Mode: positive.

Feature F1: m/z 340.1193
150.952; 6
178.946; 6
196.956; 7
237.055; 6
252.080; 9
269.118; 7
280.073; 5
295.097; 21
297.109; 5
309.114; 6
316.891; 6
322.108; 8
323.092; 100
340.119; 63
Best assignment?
Ion formula probably C19H18NO5+. (p = 0.66). tR 2.6 min.
Peak assignments: 340.119 precursor; 323.092 C19H15O5+ (NH3 lost); 322.108 C19H16NO4+ (H2O lost); 295.097 C18H15O4+ (CH3NO lost); 269.118 C17H17O3+ (C2HNO2 lost); 237.055 C15H9O3+

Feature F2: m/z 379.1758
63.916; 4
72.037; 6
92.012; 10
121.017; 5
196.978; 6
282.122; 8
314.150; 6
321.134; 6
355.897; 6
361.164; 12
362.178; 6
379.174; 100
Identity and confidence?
Ion formula probably C20H27O7+. tR 2.7 min.

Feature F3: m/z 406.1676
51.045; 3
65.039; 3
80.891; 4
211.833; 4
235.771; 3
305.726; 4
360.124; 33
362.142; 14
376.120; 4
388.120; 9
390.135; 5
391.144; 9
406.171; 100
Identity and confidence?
Losses from the precursor: C2H6O to 360.124. Low-mass fragments fit 65.039 C5H5+. Formula candidates: C24H24NO5+ 0.17; C24H25ClN3O+ 0.11. tR 2.8 min.

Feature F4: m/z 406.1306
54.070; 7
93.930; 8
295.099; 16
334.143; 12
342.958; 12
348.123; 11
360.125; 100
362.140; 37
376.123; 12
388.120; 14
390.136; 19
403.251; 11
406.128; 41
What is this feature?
Losses from the precursor: H2O to 388.120, CO2 to 362.140, CH2O2 to 360.125. Formula candidates: C23H20NO6+ 0.82; C18H25NNaO6S+ 0.10. If right, neutral C23H19NO6, [M+H]+. Under C23H20NO6+: peaks explained: 388.120 C23H18NO5+, 362.140 C22H20NO4+, 360.125 C22H18NO4+, 348.123 C21H18NO4+, 334.143 C21H20NO3+. tR 2.8 min.

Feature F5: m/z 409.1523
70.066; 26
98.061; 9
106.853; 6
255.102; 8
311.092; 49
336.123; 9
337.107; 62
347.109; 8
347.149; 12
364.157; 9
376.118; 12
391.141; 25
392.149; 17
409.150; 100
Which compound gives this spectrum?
Losses from the precursor: H2O to 391.141. Low-mass fragments fit 70.066 C4H8N+. Commonly read as 70.066 (proline immonium), though other structures fit. Formula candidates: C26H21N2O3+ 0.11. tR 2.8 min.

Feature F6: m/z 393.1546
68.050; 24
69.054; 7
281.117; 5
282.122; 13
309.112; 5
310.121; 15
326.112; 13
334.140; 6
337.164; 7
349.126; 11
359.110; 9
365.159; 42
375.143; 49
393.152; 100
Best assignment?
Ion formula probably C23H22NO5+. What was isolated is the M+1 isotope of that ion. tR 2.8 min.

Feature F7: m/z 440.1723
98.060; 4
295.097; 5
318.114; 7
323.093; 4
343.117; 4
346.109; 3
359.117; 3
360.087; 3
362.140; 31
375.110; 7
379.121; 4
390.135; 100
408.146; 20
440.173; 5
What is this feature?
Losses from the precursor: CH4O to 408.146. Formula candidates: C24H26NO7+ 0.48. tR 2.8 min.

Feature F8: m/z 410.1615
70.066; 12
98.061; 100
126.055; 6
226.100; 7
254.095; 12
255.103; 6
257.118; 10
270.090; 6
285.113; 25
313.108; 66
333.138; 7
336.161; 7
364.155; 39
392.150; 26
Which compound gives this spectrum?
Likely formula C23H23NO6 ([M+H]+, ion C23H24NO6+). (p = 0.81). tR 2.8 min.
Peak assignments: 392.150 C23H22NO5+ (H2O lost); 364.155 C22H22NO4+ (CH2O2 lost); 336.161 C21H22NO3+ (C2H2O3 lost); 313.108 C18H17O5+ (C5H7NO lost); 285.113 C17H17O4+; 257.118 C16H17O3+; 255.103 C16H15O3+; 126.055 C6H8NO2+; 98.061 C5H8NO+; 70.066 C4H8N+

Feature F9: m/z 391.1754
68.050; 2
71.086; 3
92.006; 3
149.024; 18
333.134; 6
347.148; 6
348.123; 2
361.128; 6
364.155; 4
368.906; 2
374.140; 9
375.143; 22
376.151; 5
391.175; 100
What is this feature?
Low-mass fragments fit 71.086 C5H11+, 68.050 C4H6N+. tR 2.8 min.

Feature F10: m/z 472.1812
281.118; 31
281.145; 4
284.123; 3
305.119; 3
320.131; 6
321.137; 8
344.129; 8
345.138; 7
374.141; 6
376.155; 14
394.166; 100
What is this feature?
Formula candidates: C25H30NO6S+ 0.12. tR 2.8 min.

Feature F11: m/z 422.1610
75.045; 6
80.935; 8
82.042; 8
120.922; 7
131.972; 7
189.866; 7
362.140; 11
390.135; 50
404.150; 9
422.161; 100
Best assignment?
Losses from the precursor: H2O to 404.150, CH4O to 390.135, C2H4O2 to 362.140. Low-mass fragments fit 75.045 C3H7O2+. Formula candidates: C19H29NNaO6S+ 0.12; C24H25ClN3O2+ 0.09. tR 2.9 min.

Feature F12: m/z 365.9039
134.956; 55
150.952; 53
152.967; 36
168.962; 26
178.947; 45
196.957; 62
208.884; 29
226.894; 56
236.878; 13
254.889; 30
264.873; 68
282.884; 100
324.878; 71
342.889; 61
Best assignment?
Likely inorganic or metal-containing ion. (p = 0.80). tR 3.0 min.

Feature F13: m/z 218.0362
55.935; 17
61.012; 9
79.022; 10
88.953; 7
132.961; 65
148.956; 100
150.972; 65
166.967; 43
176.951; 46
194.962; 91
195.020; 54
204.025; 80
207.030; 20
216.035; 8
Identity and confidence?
Likely inorganic or metal-containing ion. (p = 0.80). tR 3.0 min.

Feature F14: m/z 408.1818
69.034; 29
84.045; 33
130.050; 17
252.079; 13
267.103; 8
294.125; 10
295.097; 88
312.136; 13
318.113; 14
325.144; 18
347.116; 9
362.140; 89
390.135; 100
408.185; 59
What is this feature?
Ion formula probably C24H26NO5+. This ion alone may not settle the call. (p = 0.88). tR 3.1 min.
Peak assignments: 408.185 precursor; 362.140 C22H20NO4+ (C2H6O lost); 325.144 C20H21O4+ (C4H5NO lost); 318.113 C20H16NO3+ (C4H10O2 lost); 295.097 C18H15O4+; 267.103 C17H15O3+; 130.050 C5H8NO3+; 84.045 C4H6NO+; 69.034 C4H5O+

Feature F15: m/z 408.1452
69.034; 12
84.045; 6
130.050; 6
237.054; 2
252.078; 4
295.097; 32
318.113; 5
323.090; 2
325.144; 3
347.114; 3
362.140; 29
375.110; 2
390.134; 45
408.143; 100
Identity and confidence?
Likely formula C23H21NO6 ([M+H]+, ion C23H22NO6+). (p = 0.75). tR 3.1 min.
Peak assignments: 408.143 precursor; 390.134 C23H20NO5+ (H2O lost); 362.140 C22H20NO4+ (CH2O2 lost); 325.144 C20H21O4+ (C3HNO2 lost); 323.090 C19H15O5+ (C4H7NO lost); 318.113 C20H16NO3+ (C3H6O3 lost); 295.097 C18H15O4+; 237.054 C15H9O3+; 130.050 C5H8NO3+; 84.045 C4H6NO+; 69.034 C4H5O+

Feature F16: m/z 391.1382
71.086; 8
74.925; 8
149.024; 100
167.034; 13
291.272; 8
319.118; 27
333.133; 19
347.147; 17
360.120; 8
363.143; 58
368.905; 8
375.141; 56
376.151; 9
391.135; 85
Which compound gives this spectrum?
Losses from the precursor: CO to 363.143, CO2 to 347.147. Formula candidates: C20H23O8+ 0.62; C18H24NaO8+ 0.10. If right, neutral C20H22O8, [M+H]+. Under C20H23O8+: fragments: 363.143 C19H23O7+, 347.147 C19H23O6+, 333.133 C18H21O6+, 319.118 C17H19O6+, 167.034 C8H7O4+, 149.024 C8H5O3+, 71.086 C5H11+. tR 3.1 min.

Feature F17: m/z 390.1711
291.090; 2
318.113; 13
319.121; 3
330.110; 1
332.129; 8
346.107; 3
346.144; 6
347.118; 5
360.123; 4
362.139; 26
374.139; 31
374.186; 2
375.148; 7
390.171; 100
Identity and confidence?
Likely formula C24H24NO4 ([M]+, ion C24H24NO4+). (p = 0.71). tR 3.1 min.
Structure candidates, most likely first: 28% dehydrotylophorine, COc1cc2c3cc(OC)c(OC)cc3c3c[n+]4c(cc3c2cc1OC)CCC4 as [M]+; 19% COc1cc2cc3c(c(-c4ccc5c(c4)N(C)CCC5)c2cc1OC)C(=O)OC3 as [M+H]+; 53% none of these
Peak assignments: 390.171 precursor; 374.139 C23H20NO4+ (CH4 lost); 362.139 C22H20NO4+ (C2H4 lost); 360.123 C22H18NO4+ (C2H6 lost); 346.144 C22H20NO3+ (C2H4O lost); 346.107 C21H16NO4+ (C3H8 lost); 332.129 C21H18NO3+ (C3H6O lost); 318.113 C20H16NO3+ (C4H8O lost)

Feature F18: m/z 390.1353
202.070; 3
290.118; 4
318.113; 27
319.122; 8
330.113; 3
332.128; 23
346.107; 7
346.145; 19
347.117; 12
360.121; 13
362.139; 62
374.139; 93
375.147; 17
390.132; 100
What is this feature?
Ion formula probably C23H20NO5+. This ion alone may not settle the call. (p = 0.71). tR 3.1 min.
Peak assignments: 390.132 precursor; 362.139 C22H20NO4+ (CO lost); 360.121 C22H18NO4+ (CH2O lost); 346.145 C22H20NO3+ (CO2 lost); 346.107 C21H16NO4+ (C2H4O lost); 332.128 C21H18NO3+ (C2H2O2 lost); 318.113 C20H16NO3+ (C3H4O2 lost)

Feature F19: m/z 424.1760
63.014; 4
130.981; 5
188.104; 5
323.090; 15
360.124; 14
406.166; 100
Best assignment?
Ion formula probably C24H26NO6+. (p = 0.51). tR 3.1 min.
Peak assignments: 406.166 C24H24NO5+ (H2O lost); 360.124 C22H18NO4+ (C2H8O2 lost); 323.090 C19H15O5+

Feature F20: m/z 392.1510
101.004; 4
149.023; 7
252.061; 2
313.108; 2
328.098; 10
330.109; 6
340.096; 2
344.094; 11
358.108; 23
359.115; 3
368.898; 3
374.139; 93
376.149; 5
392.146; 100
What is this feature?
Ion formula probably C23H22NO5+. May be an in-source fragment. (p = 0.67). tR 3.2 min.
Peak assignments: 392.146 precursor; 374.139 C23H20NO4+ (H2O lost); 358.108 C22H16NO4+ (CH6O lost); 344.094 C21H14NO4+ (C2H8O lost); 328.098 C21H14NO3+ (C2H8O2 lost); 149.023 C8H5O3+

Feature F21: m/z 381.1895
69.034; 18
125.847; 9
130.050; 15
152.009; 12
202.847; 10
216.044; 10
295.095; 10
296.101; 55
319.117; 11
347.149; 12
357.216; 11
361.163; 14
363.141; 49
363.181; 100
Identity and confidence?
Losses from the precursor: H2O to 363.181. Low-mass fragments fit 130.050 C5H8NO3+. tR 3.2 min.

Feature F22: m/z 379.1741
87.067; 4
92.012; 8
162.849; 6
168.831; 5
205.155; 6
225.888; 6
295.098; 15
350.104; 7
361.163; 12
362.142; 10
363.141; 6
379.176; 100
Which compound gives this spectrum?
Composition C23H24NO4+; not identified further. What was isolated is the M+1 isotope of that ion. tR 3.2 min.

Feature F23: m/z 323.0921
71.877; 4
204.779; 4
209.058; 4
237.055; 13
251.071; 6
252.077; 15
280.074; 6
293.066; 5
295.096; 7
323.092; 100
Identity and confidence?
Ion formula probably C19H15O5+. (p = 0.51). tR 3.2 min.
Peak assignments: 323.092 precursor; 295.096 C18H15O4+ (CO lost); 251.071 C16H11O3+ (C3H4O2 lost); 237.055 C15H9O3+ (C4H6O2 lost)

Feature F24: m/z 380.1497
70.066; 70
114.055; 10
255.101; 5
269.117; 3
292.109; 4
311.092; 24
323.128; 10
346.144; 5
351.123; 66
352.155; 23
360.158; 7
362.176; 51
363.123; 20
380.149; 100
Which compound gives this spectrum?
Losses from the precursor: NH3 to 363.123, CO to 352.155. Low-mass fragments fit 114.055 C5H8NO2+, 70.066 C4H8N+. Commonly read as 70.066 (proline immonium), though other structures fit. tR 3.4 min.

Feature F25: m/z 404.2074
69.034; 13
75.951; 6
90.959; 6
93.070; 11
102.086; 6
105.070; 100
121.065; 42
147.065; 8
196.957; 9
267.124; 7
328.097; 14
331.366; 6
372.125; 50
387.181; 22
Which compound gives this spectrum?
Likely formula C22H26O6 ([M+NH4]+, ion C22H30NO6+). (p = 0.89). tR 3.4 min.
Structure candidates for C22H26O6 [M+NH4]+, most likely first: 35% Cc1ccc(C2OC3COC(c4ccc(C)cc4)OC3C(C(O)CO)O2)cc1; 5% Cc1ccc(C2OCC(C3OC(c4ccc(C)cc4)OC3C(O)CO)O2)cc1; 4% Cc1ccc(C2OCC(C(O)C(O)C3COC(c4ccc(C)cc4)O3)O2)cc1; 4% CC1(c2ccccc2)OC2COC(C)(c3ccccc3)OC2C(C(O)CO)O1; 52% none of these
Peak assignments: 387.181 C22H27O6+ (NH3 lost); 267.124 C14H19O5+; 147.065 C6H11O4+; 121.065 C8H9O+; 105.070 C8H9+; 93.070 C7H9+; 69.034 C4H5O+

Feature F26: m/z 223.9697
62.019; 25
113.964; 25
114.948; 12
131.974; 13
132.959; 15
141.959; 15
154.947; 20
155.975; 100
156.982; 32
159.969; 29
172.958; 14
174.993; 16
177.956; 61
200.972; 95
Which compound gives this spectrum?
Likely inorganic or metal-containing ion. (p = 0.80). tR 3.4 min.

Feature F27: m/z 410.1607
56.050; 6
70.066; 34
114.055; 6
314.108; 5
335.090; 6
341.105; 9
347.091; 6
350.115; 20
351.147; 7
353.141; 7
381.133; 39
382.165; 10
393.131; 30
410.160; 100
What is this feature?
Losses from the precursor: CO to 382.165. Low-mass fragments fit 70.066 C4H8N+, 56.050 C3H6N+. Commonly read as 70.066 (proline immonium), though other structures fit. Formula candidates: C21H26ClN3NaO2+ 0.13. tR 3.4 min.

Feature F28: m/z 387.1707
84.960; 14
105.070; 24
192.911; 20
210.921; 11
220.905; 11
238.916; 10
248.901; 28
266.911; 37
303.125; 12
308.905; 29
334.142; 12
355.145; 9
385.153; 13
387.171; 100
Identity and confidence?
Losses from the precursor: CH4O to 355.145. Low-mass fragments fit 105.070 C8H9+. tR 3.5 min.

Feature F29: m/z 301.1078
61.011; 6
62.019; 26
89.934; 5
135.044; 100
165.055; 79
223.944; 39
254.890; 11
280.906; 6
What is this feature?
Likely formula C17H16O5 ([M+H]+, ion C17H17O5+). (p = 0.82). tR 3.5 min.
Structure candidates for C17H16O5 [M+H]+, most likely first: 20% 2-(1,3-benzodioxol-5-yl)-1-(3,4-dimethoxyphenyl)ethanone, COc1ccc(C(=O)Cc2ccc3c(c2)OCO3)cc1OC; 4% 1-(3,4-dimethoxyphenyl)-2-(4-methoxyphenyl)ethane-1,2-dione, COc1ccc(C(=O)C(=O)c2ccc(OC)c(OC)c2)cc1; 76% none of these
Peak assignments: 165.055 C9H9O3+; 135.044 C8H7O2+

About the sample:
Instrument: LTQ Orbitrap
Preparation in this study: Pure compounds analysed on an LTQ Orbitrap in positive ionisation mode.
Run type: standard
Method: LTQ Orbitrap, positive mode
Material: pure plant-derived natural compound
Data set: MSMS-Chooser-[PF021361-STds]
